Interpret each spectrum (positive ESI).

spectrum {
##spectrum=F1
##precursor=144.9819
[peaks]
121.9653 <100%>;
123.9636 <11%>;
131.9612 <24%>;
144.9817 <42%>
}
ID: Reads as inorganic or metal-containing ion. (p = 0.80). Retention time: 420 s.

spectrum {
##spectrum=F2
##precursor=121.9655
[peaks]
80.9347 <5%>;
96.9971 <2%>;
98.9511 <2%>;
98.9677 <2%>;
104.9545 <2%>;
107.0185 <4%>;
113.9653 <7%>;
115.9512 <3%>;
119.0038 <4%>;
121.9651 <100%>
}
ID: Reads as inorganic or metal-containing ion. This scan alone may not settle the call. (p = 0.73). Retention time: 426 s.

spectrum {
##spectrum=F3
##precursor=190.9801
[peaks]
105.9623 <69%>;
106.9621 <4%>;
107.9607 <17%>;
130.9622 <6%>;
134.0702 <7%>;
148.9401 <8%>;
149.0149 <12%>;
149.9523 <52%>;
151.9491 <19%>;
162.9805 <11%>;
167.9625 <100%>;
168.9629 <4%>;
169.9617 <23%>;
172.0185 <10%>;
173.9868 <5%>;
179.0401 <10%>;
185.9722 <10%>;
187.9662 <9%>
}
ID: Reads as inorganic or metal-containing ion. (p = 0.80). Retention time: 383 s.

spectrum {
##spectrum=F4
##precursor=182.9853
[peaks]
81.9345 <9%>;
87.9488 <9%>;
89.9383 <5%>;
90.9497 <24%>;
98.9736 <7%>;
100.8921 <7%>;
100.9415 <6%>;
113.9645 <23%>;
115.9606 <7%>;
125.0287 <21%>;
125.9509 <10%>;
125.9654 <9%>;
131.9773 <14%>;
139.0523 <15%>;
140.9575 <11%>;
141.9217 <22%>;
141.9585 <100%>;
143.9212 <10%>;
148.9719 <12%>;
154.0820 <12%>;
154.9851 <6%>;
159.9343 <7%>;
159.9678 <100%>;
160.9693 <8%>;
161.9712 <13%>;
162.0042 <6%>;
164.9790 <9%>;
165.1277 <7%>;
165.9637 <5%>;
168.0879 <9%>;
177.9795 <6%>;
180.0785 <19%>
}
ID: Reads as inorganic or metal-containing ion. This scan alone may not settle the call. (p = 0.78). Retention time: 398 s.

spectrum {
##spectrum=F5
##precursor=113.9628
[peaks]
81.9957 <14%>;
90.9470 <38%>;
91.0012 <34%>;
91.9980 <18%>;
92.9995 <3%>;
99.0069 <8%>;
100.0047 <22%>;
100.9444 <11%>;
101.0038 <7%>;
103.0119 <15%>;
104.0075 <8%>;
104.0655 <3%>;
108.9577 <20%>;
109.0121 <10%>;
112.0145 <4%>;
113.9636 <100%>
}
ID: Reads as inorganic or metal-containing ion. This scan alone may not settle the call. (p = 0.77). Retention time: 391 s.

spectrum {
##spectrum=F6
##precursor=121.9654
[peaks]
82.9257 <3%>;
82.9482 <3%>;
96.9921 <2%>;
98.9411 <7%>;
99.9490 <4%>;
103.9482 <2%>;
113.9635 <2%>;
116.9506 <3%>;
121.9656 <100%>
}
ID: Reads as inorganic or metal-containing ion. This scan alone may not settle the call. (p = 0.73). Retention time: 395 s.

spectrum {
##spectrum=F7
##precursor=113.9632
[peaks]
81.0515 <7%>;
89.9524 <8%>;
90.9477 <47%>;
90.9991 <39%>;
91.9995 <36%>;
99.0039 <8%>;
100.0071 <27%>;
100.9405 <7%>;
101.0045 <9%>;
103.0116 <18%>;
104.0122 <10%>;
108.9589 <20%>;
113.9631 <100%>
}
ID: Reads as inorganic or metal-containing ion. This scan alone may not settle the call. (p = 0.76). Retention time: 456 s.

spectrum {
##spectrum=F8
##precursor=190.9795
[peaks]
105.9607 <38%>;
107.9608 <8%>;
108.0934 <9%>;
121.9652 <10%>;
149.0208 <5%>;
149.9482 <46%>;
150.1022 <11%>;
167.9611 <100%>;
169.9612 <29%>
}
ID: Reads as inorganic or metal-containing ion. (p = 0.80). Retention time: 449 s.

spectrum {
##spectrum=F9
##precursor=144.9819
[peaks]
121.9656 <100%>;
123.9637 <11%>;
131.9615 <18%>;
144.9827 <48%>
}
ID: Reads as inorganic or metal-containing ion. (p = 0.80). Retention time: 392 s.

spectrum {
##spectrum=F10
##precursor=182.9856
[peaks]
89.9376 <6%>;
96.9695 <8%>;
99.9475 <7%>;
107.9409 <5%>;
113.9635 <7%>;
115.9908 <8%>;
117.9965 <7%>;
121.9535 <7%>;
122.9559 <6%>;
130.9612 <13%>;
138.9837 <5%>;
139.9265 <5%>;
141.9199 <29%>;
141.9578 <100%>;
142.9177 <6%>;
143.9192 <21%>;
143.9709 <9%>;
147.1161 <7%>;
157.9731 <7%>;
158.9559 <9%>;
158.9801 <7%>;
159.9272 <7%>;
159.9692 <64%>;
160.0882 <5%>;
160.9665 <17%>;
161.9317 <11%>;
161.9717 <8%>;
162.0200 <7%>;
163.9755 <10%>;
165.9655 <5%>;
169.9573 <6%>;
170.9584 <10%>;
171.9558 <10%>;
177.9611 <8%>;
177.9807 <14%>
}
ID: Reads as inorganic or metal-containing ion. This scan alone may not settle the call. (p = 0.78). Retention time: 429 s.

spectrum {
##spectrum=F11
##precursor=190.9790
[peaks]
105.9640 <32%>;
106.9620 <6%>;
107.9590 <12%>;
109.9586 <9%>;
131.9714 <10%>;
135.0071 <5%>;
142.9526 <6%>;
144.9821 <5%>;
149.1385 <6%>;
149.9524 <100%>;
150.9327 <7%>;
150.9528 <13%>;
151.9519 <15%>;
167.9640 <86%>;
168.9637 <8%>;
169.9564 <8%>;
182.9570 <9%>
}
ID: Reads as inorganic or metal-containing ion. (p = 0.80). Retention time: 419 s.

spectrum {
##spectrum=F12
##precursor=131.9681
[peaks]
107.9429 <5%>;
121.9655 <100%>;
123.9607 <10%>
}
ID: Reads as inorganic or metal-containing ion. This scan alone may not settle the call. (p = 0.63). Retention time: 443 s.

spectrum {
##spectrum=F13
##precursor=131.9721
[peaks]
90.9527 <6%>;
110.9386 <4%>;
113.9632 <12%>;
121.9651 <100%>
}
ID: Reads as inorganic or metal-containing ion. (p = 0.80). Retention time: 413 s.

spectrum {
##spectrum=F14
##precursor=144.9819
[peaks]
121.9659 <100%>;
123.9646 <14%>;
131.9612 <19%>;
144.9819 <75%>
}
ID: Reads as inorganic or metal-containing ion. (p = 0.80). Retention time: 446 s.

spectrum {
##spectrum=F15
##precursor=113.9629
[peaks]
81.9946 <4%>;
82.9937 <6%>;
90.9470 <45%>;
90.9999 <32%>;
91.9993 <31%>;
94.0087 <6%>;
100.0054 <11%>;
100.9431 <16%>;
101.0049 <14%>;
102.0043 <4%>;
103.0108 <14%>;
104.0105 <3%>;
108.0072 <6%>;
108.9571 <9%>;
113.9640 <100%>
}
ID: Reads as inorganic or metal-containing ion. This scan alone may not settle the call. (p = 0.63). Retention time: 423 s.

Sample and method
Organism: Citrus sinensis
Instrument: maXis 4G
Study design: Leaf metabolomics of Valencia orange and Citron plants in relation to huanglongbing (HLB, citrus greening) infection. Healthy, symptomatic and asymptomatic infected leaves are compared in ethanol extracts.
Material: leaf
Extract: ethanol
Strain: Valencia orange
Title: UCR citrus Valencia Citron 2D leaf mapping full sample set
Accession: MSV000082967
